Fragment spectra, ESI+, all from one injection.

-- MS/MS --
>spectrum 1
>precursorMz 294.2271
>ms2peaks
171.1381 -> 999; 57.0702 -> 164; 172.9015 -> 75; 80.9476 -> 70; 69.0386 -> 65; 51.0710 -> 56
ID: The ion is C14H32NO5+. This scan alone may not settle the call. Much of the strong signal is not assigned to this ion. Elutes at 758 s.

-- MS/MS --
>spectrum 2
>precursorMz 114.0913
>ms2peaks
114.0914 -> 999 precursor; 79.0543 -> 131 C6H7+ (H2O + NH3 lost); 96.0807 -> 87 C6H10N+ (H2O lost); 86.0712 -> 86; 69.0699 -> 81 C5H9+ (CH3NO lost); 68.0495 -> 51 C4H6N+ (C2H6O lost); 72.9372 -> 44; 97.0646 -> 44 C6H9O+ (NH3 lost)
72.0808 -> 41 C4H10N+ (C2H2O lost); 52.9394 -> 26; 105.8986 -> 26; 64.0154 -> 24; 70.0810 -> 21
ID: Ion C6H12NO+, likely [M+H]+ of C6H11NO; structure open. Confidence 0.73. Elutes at 764 s.
Ranked candidates: 32% Caprolactam, OC1=NCCCCC1 as [M+H]+; 4% Aminocaproic acid, NCCCCCC(=O)O as [M+H-H2O]+; 64% other

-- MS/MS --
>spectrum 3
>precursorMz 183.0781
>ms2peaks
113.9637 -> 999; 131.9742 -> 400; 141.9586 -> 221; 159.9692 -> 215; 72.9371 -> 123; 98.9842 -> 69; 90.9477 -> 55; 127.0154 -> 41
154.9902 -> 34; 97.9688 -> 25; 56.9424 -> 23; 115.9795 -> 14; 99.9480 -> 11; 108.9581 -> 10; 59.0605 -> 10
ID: The ion is C11H12NaO+. This ion alone may not settle the call. Much of the strong signal is not assigned to this ion. Elutes at 800 s.

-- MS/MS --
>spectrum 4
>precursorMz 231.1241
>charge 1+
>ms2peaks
231.1241 -> 999 precursor; 107.0605 -> 81 C6H7N2+ (C6H8N2O lost); 148.0868 -> 75 C8H10N3+ (C4H5NO lost); 149.0710 -> 51 C8H9N2O+ (C4H6N2 lost); 59.0494 -> 45 C3H7O+ (C9H8N4 lost); 150.0667 -> 39 C7H8N3O+ (C5H7N lost); 100.0290 -> 38; 206.2151 -> 38
185.8210 -> 35; 99.9790 -> 33; 61.8878 -> 29
ID: Best ion formula, uncertain: C12H15N4O+. Confidence 0.51. Elutes at 890 s.

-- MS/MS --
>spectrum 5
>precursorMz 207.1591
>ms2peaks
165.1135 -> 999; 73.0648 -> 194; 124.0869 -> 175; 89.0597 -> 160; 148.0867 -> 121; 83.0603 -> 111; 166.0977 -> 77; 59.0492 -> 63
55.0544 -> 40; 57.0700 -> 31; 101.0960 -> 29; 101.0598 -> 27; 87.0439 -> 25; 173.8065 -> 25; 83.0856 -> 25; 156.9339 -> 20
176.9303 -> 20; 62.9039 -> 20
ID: Ion C10H23O4+, likely [M+H]+ of C10H22O4; structure open. Elutes at 894 s.

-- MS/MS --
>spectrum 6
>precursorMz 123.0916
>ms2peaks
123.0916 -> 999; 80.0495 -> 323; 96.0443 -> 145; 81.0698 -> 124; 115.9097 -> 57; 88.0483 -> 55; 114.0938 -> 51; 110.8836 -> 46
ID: Low-mass fragments fit 81.0698 C6H9+, 80.0495 C5H6N+. Elutes at 928 s.

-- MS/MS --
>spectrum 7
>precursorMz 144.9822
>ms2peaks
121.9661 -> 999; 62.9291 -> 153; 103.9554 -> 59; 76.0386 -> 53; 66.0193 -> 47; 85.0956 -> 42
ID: Likely inorganic or metal-containing ion. Confidence 0.80. Elutes at 931 s.

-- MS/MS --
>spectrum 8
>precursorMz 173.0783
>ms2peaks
59.0494 -> 999 C3H7O+ (C3H7NaO3 lost); 173.0783 -> 653 precursor; 110.1047 -> 276; 57.0701 -> 260 C4H9+ (C2H5NaO4 lost); 111.0440 -> 90; 149.9403 -> 72; 68.0578 -> 72; 109.1013 -> 70
83.0490 -> 60 C5H7O+ (CH7NaO3 lost); 60.0446 -> 57; 67.0545 -> 54 C5H7+ (CH7NaO4 lost)
ID: Best ion formula, uncertain: C6H14NaO4+. Confidence 0.66. Elutes at 931 s.

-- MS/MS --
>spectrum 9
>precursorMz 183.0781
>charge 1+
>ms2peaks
98.9842 -> 999 H4O4P+ (C6H12 lost); 127.0154 -> 353 C2H8O4P+ (C4H8 lost); 113.9637 -> 141; 155.0469 -> 105 C4H12O4P+ (C2H4 lost); 131.9743 -> 91; 123.0804 -> 87; 95.0854 -> 77; 81.0699 -> 41 C6H9+ (H7O4P lost)
155.9750 -> 40; 126.1506 -> 34; 119.0858 -> 34; 137.0961 -> 34; 100.8788 -> 32; 156.0970 -> 32; 159.9691 -> 31; 128.0560 -> 27
ID: [M+H]+ of C6H15O4P; best candidate, uncertain: Triethyl phosphate, CCOP(=O)(OCC)OCC. This spectrum alone may not be enough to confirm it. Confidence 0.67. Elutes at 932 s.
Ranked candidates for C6H15O4P [M+H]+: 67% Triethyl phosphate, CCOP(=O)(OCC)OCC; 33% other

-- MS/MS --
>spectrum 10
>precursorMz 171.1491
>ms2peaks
171.1491 -> 999 precursor; 73.0284 -> 993; 89.0709 -> 900 C3H9N2O+ (C6H10 lost); 57.0701 -> 873 C4H9+ (C5H10N2O lost); 72.0444 -> 500 C3H6NO+ (C6H13N lost); 101.0596 -> 349; 57.0337 -> 174 C3H5O+ (C6H14N2 lost); 83.0855 -> 161 C6H11+ (C3H8N2O lost)
55.0545 -> 134 C4H7+ (C5H12N2O lost); 129.0912 -> 101; 109.1012 -> 91 C8H13+ (CH6N2O lost); 100.1120 -> 60 C6H14N+ (C3H5NO lost); 69.0700 -> 60 C5H9+ (C4H10N2O lost); 136.0839 -> 54; 96.0463 -> 51; 97.1012 -> 50 C7H13+ (C2H6N2O lost)
54.0350 -> 49; 126.0997 -> 47
ID: Ion C9H19N2O+, likely [M+H]+ of C9H18N2O; structure open. Confidence 0.91. Elutes at 939 s.
Ranked candidates for C9H18N2O [M+H]+: 18% 3-Cyclohexyl-1,1-dimethylurea, CN(C)C(=O)NC1CCCCC1; 82% other

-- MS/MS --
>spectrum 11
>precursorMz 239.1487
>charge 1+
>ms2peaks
89.0597 -> 999 C4H9O2+ (C6H14O4 lost); 133.0859 -> 192 C6H13O3+ (C4H10O3 lost); 68.9104 -> 32; 227.1853 -> 28; 194.1908 -> 28; 218.7786 -> 27
ID: [M+H]+ of C10H22O6; best candidate, uncertain: pentaethylene glycol, OCCOCCOCCOCCOCCO. Confidence 0.69. Elutes at 977 s.
Ranked candidates for C10H22O6 [M+H]+: 69% pentaethylene glycol, OCCOCCOCCOCCOCCO; 31% other

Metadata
Organism or sample type: Komagataella phaffii
Instrument: Q Exactive HF
Method: HILIC BEH Amide, positive mode, Q Exactive HF, ddMS2
Dataset: Komagataella phaffii metabolites BEH Amide 10mM HCOONH4 17min
Tags: yeast, HILIC, metabolites
Repository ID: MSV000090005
